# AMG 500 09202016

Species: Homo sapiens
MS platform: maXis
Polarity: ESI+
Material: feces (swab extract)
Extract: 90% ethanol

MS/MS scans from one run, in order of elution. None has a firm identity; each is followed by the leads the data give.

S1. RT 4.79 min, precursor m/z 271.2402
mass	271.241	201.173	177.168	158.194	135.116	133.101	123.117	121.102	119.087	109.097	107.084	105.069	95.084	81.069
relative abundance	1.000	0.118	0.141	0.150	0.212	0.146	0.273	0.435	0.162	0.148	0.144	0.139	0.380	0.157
Fragments with one fitting formula: 135.116 C10H15+, 123.117 C9H15+.

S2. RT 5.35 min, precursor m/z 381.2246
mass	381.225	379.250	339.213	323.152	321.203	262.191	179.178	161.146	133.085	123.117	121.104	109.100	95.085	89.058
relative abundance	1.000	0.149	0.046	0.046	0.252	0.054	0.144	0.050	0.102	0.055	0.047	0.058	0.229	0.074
Ion formula C19H34NaO6+; adduct and structure open. This scan alone may not settle the call.

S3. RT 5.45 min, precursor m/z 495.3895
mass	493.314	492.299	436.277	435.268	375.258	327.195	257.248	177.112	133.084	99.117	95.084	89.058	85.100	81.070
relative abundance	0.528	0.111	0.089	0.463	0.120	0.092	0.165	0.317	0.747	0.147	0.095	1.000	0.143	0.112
C26H55O8+; most likely C26H54O8 as [M+H]+. No structure assigned. This scan alone may not settle the call. (p = 0.91).
Candidates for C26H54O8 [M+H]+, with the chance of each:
- Dodecylheptaglycol, CCCCCCCCCCCCOCCOCCOCCOCCOCCOCCOCCO: 0.44
- other: 0.56
Assigned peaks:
- 177.112 C8H17O4+
- 133.084 C6H13O3+
- 99.117 C7H15+
- 95.084 C7H11+
- 89.058 C4H9O2+
- 85.100 C6H13+
- 81.070 C6H9+

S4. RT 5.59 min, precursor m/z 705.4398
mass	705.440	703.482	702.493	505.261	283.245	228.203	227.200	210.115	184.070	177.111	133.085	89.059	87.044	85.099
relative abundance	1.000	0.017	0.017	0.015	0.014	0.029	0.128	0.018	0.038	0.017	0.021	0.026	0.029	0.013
Fragments with one fitting formula: 133.085 C6H13O3+, 87.044 C4H7O2+. Possible markers: 133.085 (polyethylene glycol unit).

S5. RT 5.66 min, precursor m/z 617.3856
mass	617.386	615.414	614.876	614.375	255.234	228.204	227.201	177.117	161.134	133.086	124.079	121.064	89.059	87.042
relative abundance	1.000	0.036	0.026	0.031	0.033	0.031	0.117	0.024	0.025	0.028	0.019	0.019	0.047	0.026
Fragments with one fitting formula: 89.059 C4H9O2+. Possible markers: 89.059 (polyethylene glycol unit).

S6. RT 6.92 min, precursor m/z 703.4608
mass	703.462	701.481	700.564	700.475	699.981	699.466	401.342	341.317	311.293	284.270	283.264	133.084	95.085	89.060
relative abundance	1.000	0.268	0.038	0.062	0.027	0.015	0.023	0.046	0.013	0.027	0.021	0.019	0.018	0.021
Fragments with one fitting formula: 95.085 C7H11+, 89.060 C4H9O2+.

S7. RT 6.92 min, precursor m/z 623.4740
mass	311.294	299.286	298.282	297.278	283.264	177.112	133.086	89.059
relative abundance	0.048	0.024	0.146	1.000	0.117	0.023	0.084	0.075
Ion formula probably C33H67O10+. Another ion of the same compound would help confirm this.

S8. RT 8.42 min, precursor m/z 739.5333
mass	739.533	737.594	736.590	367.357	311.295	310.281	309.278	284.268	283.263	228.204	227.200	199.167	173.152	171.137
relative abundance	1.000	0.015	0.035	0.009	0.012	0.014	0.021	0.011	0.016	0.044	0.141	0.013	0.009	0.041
Fragments with one fitting formula: 173.152 C10H21O2+, 171.137 C10H19O2+.

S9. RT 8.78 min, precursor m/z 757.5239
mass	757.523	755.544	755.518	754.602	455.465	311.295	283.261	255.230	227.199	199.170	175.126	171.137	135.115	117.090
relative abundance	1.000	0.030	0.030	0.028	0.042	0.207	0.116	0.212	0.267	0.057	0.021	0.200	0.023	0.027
Fragments with one fitting formula: 171.137 C10H19O2+, 117.090 C6H13O2+.

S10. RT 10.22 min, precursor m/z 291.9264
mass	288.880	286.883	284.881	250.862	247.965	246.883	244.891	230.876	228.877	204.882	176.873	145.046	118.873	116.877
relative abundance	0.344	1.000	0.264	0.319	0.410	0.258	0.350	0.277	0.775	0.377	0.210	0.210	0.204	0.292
Likely inorganic or metal-containing ion. (p = 0.65)

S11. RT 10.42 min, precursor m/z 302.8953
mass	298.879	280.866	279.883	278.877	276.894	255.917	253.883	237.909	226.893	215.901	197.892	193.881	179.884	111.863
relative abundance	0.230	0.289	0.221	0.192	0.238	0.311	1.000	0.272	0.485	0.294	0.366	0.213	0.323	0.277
Likely inorganic or metal-containing ion. (p = 0.65)

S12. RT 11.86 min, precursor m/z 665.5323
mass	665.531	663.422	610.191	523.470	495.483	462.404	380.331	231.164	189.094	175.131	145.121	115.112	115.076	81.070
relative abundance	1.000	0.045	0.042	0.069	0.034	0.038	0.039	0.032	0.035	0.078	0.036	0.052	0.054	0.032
Fragments with one fitting formula: 145.121 C8H17O2+.

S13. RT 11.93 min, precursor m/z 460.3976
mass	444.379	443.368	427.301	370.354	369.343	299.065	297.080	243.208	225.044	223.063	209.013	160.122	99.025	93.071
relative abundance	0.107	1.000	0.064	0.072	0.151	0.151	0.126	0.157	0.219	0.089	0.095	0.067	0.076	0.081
Ion formula probably C30H54NS+. This scan alone may not settle the call. (p = 0.70).
Assigned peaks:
- 443.368 C30H51S+ loss of NH3

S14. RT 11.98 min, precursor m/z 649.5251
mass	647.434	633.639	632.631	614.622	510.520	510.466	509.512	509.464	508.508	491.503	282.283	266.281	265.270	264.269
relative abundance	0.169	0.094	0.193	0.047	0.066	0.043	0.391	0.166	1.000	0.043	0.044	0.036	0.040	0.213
Ion formula probably C35H74N2O6P+. This scan alone may not settle the call.

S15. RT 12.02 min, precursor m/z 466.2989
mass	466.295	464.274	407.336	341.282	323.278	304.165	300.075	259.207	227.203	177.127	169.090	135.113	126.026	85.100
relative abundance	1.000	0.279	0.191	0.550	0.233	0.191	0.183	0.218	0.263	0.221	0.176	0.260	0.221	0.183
Unknown.
